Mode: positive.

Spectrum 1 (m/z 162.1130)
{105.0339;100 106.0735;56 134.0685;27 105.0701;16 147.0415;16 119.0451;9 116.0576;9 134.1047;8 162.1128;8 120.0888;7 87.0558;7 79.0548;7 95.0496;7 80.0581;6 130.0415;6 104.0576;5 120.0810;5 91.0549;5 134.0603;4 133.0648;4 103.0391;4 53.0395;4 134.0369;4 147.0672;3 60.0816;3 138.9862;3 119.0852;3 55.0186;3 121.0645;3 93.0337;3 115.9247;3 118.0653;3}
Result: Composition C7H16NO3+; not identified further. A better scan would help confirm this. Some main peaks are unassigned, so the spectrum may be mixed. Retention 4.4 min.

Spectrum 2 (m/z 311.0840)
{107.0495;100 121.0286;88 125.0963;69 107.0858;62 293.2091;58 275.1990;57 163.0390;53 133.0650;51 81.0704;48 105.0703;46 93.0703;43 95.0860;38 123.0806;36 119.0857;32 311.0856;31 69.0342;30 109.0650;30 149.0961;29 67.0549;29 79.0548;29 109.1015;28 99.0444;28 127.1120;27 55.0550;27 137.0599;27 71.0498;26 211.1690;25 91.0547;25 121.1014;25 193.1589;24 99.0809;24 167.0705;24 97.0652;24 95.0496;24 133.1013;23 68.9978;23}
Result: Best ion formula, uncertain: C12H15N4O4S+. A better scan would help confirm this. Retention 4.4 min.
Possible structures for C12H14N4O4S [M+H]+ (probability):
Sulfadimethoxine, COc1cc(NS(=O)(=O)c2ccc(N)cc2)nc(OC)n1 (0.17)
Sulfadoxine, COc1ncnc(NS(=O)(=O)c2ccc(N)cc2)c1OC (0.05)
none of these (0.78)
Peak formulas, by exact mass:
55.0550: C4H7+
67.0549: C5H7+
68.9978: C3HO2+
69.0342: C4H5O+
71.0498: C4H7O+
79.0548: C6H7+
81.0704: C6H9+
91.0547: C7H7+
93.0703: C7H9+
95.0496: C6H7O+
95.0860: C7H11+
97.0652: C6H9O+
99.0444: C5H7O2+
99.0809: C6H11O+
105.0703: C8H9+
107.0495: C7H7O+
107.0858: C8H11+
109.0650: C7H9O+
109.1015: C8H13+
119.0857: C9H11+
121.0286: C7H5O2+
123.0806: C8H11O+
125.0963: C8H13O+
133.0650: C9H9O+
133.1013: C10H13+
137.0599: C8H9O2+
149.0961: C10H13O+
163.0390: C9H7O3+
167.0705: C9H11O3+

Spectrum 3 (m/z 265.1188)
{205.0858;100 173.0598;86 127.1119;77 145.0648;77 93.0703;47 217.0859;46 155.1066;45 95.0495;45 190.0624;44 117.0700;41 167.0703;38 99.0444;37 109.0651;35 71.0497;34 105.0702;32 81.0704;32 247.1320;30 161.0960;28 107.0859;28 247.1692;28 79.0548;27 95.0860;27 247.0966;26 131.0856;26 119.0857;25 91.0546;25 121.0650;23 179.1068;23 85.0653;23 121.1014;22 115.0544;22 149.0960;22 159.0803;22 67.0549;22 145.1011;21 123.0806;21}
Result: Best ion formula, uncertain: C13H17N2O4+. A better scan would help confirm this. Retention 4.4 min.
Peak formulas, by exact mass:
67.0549: C5H7+
71.0497: C4H7O+
79.0548: C6H7+
81.0704: C6H9+
85.0653: C5H9O+
91.0546: C7H7+
93.0703: C7H9+
95.0495: C6H7O+
95.0860: C7H11+
99.0444: C5H7O2+
105.0702: C8H9+
107.0859: C8H11+
109.0651: C7H9O+
115.0544: C9H7+
117.0700: C9H9+
119.0857: C9H11+
121.0650: C8H9O+
123.0806: C8H11O+
131.0856: C10H11+
145.0648: C10H9O+
145.1011: C11H13+
149.0960: C10H13O+
155.1066: C9H15O2+
159.0803: C11H11O+
161.0960: C11H13O+
167.0703: C9H11O3+ (C4H6N2O lost)
173.0598: C11H9O2+ (C2H8N2O2 lost)
179.1068: C11H15O2+ (C2H2N2O2 lost)
190.0624: C11H10O3+•
205.0858: C12H13O3+ (CH4N2O lost)

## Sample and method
Source given for the study: chemicals
Mass spectrometer: Q Exactive Plus
Study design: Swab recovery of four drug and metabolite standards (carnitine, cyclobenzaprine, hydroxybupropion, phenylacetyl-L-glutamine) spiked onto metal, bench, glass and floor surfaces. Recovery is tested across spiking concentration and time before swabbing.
Material: phenylacetyl L-glutamine
Dose: 50 uM
Setting: Metal surface
Time: 10080 min
Project: Swabbing Project Massive Documents data
